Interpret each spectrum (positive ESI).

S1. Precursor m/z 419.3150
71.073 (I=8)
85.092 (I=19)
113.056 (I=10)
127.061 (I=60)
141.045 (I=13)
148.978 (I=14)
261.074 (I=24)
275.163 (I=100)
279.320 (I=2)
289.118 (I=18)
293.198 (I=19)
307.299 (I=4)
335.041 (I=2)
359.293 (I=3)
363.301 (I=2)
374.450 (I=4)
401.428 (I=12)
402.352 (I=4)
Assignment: Tentative composition C26H43O4+. Some main peaks are unassigned, so the spectrum may be mixed. Eluted at 40.4 min.

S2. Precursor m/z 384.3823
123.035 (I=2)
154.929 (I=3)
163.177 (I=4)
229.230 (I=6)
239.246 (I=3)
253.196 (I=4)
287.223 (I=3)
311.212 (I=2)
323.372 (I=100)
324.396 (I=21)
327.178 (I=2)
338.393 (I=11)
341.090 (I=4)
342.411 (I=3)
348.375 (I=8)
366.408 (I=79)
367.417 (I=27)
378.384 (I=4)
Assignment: Tentative composition C24H50NO2+. This scan alone may not settle the call. Some main peaks are unassigned, so the spectrum may be mixed. Eluted at 39.9 min.

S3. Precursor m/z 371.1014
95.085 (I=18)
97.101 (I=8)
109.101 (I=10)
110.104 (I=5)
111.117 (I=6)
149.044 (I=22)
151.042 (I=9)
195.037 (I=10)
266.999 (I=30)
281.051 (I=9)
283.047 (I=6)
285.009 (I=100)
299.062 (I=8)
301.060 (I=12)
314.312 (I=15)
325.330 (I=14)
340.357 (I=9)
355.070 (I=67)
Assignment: Reads as siloxane background ion. Eluted at 39.7 min.

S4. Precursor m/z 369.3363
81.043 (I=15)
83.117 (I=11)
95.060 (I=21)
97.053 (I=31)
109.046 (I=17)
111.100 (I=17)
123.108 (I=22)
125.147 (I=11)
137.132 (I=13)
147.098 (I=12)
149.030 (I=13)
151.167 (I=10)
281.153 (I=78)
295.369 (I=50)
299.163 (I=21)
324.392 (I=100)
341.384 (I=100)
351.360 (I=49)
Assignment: Ion formula C23H45O3+; adduct and structure open. This scan alone may not settle the call. Some main peaks are unassigned, so the spectrum may be mixed. Eluted at 39.8 min.

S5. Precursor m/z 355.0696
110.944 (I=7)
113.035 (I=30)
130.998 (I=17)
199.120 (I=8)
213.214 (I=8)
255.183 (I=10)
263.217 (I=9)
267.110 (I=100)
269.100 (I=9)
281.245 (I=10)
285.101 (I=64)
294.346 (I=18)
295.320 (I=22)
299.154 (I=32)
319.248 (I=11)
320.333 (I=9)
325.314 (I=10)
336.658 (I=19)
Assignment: Reads as siloxane background ion. This scan alone may not settle the call. Eluted at 39.5 min.

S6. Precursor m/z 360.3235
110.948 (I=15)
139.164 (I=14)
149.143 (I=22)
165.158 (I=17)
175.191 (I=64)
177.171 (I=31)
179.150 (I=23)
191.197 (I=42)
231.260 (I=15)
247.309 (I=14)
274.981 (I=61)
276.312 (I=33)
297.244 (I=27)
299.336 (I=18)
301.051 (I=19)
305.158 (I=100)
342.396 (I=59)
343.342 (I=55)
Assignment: Ion formula C22H43NNaO+; adduct and structure open. Another ion of the same compound would help confirm this. Eluted at 39.6 min.

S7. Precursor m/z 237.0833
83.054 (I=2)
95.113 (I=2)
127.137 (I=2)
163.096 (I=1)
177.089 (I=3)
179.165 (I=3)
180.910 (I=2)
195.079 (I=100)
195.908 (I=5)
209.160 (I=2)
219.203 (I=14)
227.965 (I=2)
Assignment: Likely calcium adduct ion: CaC8H21O3S+. This scan alone may not settle the call. Eluted at 39.8 min.

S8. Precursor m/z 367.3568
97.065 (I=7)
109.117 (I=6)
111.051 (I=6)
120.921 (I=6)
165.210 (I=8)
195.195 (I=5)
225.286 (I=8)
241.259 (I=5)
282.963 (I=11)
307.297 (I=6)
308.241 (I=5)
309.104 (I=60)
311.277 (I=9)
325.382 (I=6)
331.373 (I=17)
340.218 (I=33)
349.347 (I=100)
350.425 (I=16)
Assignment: Probably FA 24:1, C24H46O2, as [M+H]+. Some main peaks are unassigned, so the spectrum may be mixed. Eluted at 40.0 min.

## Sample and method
Source: Homo sapiens
MS platform: LTQ Orbitrap Velos
Treatment: mock infection (no virus)
Method: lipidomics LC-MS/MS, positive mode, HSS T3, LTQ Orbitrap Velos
Time: 0 h
Material: primary lung fibroblasts
Data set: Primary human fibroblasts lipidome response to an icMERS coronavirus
